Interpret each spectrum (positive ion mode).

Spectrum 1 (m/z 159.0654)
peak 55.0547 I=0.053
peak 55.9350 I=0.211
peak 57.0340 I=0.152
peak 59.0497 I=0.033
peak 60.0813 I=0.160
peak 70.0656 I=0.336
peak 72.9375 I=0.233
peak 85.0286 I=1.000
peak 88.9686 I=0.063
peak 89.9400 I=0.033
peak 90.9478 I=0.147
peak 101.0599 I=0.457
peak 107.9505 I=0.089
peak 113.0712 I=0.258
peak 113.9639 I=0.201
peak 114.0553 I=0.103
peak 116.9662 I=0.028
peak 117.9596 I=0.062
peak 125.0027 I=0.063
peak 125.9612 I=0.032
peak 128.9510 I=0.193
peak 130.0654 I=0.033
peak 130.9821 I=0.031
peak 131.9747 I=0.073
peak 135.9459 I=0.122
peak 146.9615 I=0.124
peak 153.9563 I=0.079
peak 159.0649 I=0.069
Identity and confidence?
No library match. No confident formula. By mass alone: 114.0553 C5H8NO2+, 113.0712 C5H9N2O+, 101.0599 C5H9O2+, 85.0286 C4H5O2+, 57.0340 C3H5O+, 55.0547 C4H7+. Possible markers: 85.0286 (the acylcarnitine marker). Retention time: 0.4 min.

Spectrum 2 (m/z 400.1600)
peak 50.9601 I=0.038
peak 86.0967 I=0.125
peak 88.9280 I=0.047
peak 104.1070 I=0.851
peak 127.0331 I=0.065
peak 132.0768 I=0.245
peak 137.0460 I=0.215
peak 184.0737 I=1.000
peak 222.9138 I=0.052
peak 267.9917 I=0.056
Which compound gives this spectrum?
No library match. No confident formula. By mass alone: 137.0460 C5H5N4O+, 104.1070 C5H14NO+, 86.0967 C5H12N+. Possible markers: 104.1070 (choline). Retention time: 0.4 min.

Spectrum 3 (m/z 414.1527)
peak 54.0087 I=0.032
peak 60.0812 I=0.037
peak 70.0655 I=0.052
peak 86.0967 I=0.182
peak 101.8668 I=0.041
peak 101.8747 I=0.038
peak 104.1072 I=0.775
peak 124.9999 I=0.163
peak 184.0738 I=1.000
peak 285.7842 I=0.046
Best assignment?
Tentative composition C15H29NO10P+. Retention time: 0.4 min.
Assigned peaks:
  70.0655 C4H8N+
  86.0967 C5H12N+
  104.1072 C5H14NO+
  124.9999 C2H6O4P+
  184.0738 C5H15NO4P+

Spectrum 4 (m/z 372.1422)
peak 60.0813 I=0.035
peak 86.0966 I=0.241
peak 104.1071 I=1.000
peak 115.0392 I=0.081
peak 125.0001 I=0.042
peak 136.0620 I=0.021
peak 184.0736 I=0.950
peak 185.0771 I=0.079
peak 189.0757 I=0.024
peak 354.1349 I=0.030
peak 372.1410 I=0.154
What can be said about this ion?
Likely formula C13H26NO9P ([M+H]+, ion C13H27NO9P+). Retention time: 0.4 min.
Assigned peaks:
  86.0966 C5H12N+
  104.1071 C5H14NO+
  115.0392 C5H7O3+
  125.0001 C2H6O4P+
  184.0736 C5H15NO4P+ (loss of C8H12O5)
  372.1410 precursor

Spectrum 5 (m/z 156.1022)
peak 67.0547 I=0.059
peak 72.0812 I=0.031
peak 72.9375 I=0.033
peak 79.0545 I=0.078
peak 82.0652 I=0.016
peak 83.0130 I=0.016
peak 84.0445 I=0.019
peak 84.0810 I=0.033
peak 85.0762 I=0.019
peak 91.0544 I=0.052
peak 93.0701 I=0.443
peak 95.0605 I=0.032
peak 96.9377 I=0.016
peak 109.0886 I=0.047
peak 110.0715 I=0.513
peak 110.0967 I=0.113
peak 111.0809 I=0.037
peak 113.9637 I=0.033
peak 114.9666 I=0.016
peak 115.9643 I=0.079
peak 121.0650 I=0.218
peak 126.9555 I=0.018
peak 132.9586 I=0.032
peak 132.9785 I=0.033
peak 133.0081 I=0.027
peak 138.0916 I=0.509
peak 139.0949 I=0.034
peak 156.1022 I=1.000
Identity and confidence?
Tentative composition C8H14NO2+. The call may need more than this one scan. Retention time: 0.4 min.
Assigned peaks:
  67.0547 C5H7+ (loss of C3H7NO2)
  72.0812 C4H10N+ (loss of C4H4O2)
  79.0545 C6H7+ (loss of C2H7NO2)
  84.0810 C5H10N+ (loss of C3H4O2)
  91.0544 C7H7+ (loss of CH7NO2)
  93.0701 C7H9+ (loss of CH5NO2)
  110.0967 C7H12N+ (loss of CH2O2)
  111.0809 C7H11O+ (loss of CH3NO)
  121.0650 C8H9O+ (loss of H2O + NH3)
  138.0916 C8H12NO+ (loss of H2O)
  156.1022 precursor

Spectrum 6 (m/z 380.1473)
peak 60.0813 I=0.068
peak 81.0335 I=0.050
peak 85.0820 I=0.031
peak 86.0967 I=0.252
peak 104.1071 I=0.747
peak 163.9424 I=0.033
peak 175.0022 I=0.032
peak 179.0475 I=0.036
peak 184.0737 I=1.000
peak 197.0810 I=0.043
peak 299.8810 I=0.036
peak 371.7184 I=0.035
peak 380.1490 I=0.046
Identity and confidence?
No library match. Candidate ion formulas, none certain: C20H23NNaO5+ 0.23; C15H27NO8P+ 0.22. By mass alone: 104.1071 C5H14NO+, 86.0967 C5H12N+, 60.0813 C3H10N+. Possible markers: 104.1071 (choline). Retention time: 0.4 min.

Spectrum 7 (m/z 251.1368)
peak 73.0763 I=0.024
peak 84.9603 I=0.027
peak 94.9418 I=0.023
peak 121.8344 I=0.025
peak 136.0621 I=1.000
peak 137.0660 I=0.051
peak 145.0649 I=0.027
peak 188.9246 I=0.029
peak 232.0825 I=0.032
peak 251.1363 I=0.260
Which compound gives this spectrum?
Tentative composition C11H20N2NaO3+. This ion alone may not settle the call. Retention time: 0.4 min.

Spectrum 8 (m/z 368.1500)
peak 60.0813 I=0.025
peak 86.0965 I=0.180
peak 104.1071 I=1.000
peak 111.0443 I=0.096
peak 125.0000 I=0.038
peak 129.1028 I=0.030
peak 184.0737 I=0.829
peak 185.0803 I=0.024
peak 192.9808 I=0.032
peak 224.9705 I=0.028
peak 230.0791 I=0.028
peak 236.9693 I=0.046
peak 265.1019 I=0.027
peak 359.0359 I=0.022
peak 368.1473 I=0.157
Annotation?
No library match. No confident formula. By mass alone: 111.0443 C6H7O2+, 104.1071 C5H14NO+, 86.0965 C5H12N+. Possible markers: 104.1071 (choline). Retention time: 0.4 min.

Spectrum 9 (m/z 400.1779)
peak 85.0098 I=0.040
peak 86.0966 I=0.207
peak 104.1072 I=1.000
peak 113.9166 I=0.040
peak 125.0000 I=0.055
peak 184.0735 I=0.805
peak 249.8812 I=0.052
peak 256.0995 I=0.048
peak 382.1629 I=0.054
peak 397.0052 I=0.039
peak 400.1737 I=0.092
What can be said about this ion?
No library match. No confident formula. By mass alone: 104.1072 C5H14NO+, 86.0966 C5H12N+. Possible markers: 104.1072 (choline). Retention time: 0.5 min.

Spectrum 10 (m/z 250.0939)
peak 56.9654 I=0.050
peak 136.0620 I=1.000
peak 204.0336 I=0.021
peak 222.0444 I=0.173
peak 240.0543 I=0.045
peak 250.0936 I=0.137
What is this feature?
The ion is C10H12N5O3+. Retention time: 0.5 min.
Possible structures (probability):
  Adenosine, Nc1ncnc2c1ncn2C1OC(CO)C(O)C1O as [M+H-H2O]+ 0.30
  Nc1ncnc2c1ncn2C1OC(CO)=CC1O as [M+H]+ 0.07
  5-(6-aminopurin-9-yl)-3-hydroxyoxolane-2-carbaldehyde, Nc1ncnc2c1ncn2C1CC(O)C(C=O)O1 as [M+H]+ 0.05
  none of these 0.58
Assigned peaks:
  136.0620 C5H6N5+ (loss of C5H6O3)
  250.0936 precursor

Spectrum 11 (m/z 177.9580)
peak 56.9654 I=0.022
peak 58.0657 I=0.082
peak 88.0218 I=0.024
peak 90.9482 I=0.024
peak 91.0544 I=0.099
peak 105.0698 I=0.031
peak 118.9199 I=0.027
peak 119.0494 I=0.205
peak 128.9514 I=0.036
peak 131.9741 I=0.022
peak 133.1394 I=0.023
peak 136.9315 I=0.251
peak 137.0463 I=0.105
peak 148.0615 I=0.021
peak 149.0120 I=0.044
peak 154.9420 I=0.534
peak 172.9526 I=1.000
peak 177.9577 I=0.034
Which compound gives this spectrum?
Likely inorganic or metal-containing ion. Retention time: 0.5 min.

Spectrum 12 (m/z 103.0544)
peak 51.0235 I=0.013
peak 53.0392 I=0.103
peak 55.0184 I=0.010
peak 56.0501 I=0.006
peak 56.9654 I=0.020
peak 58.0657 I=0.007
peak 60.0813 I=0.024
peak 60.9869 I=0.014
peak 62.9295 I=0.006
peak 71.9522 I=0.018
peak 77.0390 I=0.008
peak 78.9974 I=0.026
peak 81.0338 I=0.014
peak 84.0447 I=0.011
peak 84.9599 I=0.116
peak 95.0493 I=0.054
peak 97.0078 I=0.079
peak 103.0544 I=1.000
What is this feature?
The ion is C8H7+. A better scan would help confirm this. Retention time: 0.5 min.

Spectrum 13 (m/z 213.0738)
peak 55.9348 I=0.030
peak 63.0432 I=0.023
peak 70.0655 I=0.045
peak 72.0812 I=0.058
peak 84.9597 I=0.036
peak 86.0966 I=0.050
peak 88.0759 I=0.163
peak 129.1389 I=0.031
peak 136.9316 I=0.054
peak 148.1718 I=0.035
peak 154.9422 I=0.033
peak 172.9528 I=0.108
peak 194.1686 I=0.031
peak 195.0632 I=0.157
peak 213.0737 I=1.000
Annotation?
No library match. No confident formula. Mass differences fit H2O to 195.0632. By mass alone: 70.0655 C4H8N+. Possible markers: 70.0655 (proline immonium). Retention time: 0.5 min.

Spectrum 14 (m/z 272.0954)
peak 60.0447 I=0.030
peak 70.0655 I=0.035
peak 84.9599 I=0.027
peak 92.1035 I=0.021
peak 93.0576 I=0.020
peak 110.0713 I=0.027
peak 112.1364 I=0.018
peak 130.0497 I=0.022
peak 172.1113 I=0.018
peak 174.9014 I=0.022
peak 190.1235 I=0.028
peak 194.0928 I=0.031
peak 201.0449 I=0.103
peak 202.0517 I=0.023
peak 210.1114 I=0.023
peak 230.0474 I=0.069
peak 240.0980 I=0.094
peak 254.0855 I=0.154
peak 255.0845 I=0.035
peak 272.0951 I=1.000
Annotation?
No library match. No confident formula. Mass differences fit H2O to 254.0855. By mass alone: 130.0497 C5H8NO3+, 70.0655 C4H8N+, 60.0447 C2H6NO+. Possible markers: 70.0655 (proline immonium). Retention time: 0.5 min.

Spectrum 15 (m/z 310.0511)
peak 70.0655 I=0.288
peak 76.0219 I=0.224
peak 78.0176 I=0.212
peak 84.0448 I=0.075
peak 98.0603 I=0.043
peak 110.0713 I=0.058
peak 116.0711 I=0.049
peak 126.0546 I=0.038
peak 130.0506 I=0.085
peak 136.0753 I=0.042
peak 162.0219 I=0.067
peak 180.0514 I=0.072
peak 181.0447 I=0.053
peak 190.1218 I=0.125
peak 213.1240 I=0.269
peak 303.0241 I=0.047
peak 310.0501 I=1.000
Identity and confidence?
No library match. No confident formula. By mass alone: 130.0506 C5H8NO3+, 110.0713 C5H8N3+, 98.0603 C5H8NO+, 84.0448 C4H6NO+, 70.0655 C4H8N+. Possible markers: 110.0713 (histidine immonium), 84.0448 (glutamate or glutamine fragment), 70.0655 (proline immonium). Retention time: 0.5 min.

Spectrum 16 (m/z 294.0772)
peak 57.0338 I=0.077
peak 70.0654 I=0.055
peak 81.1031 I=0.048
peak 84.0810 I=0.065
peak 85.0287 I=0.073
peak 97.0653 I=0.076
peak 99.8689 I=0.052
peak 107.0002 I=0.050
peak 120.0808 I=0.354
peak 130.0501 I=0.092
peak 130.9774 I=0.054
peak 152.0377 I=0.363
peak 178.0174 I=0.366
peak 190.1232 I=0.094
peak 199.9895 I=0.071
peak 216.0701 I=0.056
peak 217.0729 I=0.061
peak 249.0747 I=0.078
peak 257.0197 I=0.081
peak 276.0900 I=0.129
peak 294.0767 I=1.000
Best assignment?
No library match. No confident formula. By mass alone: 130.0501 C5H8NO3+, 97.0653 C6H9O+, 85.0287 C4H5O2+, 84.0810 C5H10N+, 70.0654 C4H8N+, 57.0338 C3H5O+. Possible markers: 84.0810 (lysine or pipecolate immonium). Retention time: 0.5 min.

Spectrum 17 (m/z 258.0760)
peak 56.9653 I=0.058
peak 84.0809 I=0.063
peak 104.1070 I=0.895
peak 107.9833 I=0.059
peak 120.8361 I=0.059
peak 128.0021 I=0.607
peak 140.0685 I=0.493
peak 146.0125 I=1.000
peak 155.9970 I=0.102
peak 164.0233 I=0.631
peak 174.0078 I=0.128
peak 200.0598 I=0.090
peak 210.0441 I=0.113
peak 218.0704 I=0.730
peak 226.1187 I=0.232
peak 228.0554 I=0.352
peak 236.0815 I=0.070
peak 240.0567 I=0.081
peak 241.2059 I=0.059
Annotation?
Tentative composition C14H12NO4+. The call may need more than this one scan. Some main peaks are unassigned, so the spectrum may be mixed. Retention time: 0.5 min.

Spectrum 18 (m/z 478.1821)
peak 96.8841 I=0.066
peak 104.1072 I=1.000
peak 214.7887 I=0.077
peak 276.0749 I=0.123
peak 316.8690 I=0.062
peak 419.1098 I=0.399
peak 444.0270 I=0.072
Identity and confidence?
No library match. Candidate ion formulas, none certain: C22H28N3O9+ 0.29. Mass differences fit C3H9N to 419.1098. By mass alone: 104.1072 C5H14NO+. Possible markers: 104.1072 (choline). Retention time: 0.5 min.

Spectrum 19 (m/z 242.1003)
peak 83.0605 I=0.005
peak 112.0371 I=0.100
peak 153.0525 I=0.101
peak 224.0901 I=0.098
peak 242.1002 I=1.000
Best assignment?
Likely pantothenic acid, CC(C)(CO)C(O)C(=O)NCCC(=O)O (C9H17NO5, [M+Na]+). Retention time: 0.6 min.
Possible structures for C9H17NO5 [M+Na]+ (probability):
  pantothenic acid, CC(C)(CO)C(O)C(=O)NCCC(=O)O 0.85
  none of these 0.15
Assigned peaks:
  112.0371 C3H7NNaO2+ (loss of C6H10O3)
  153.0525 C6H10NaO3+ (loss of C3H7NO2)
  224.0901 C9H15NNaO4+ (loss of H2O)
  242.1002 precursor

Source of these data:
Sample origin: Mus musculus
Instrument: Q Exactive
Preparation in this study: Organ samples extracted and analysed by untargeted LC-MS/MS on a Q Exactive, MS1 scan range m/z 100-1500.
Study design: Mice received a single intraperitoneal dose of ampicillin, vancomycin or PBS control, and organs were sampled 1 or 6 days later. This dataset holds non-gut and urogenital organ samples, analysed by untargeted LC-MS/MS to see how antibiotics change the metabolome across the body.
Sex: female
Title: ABX 3D Mouse Plates 22-28
Accession: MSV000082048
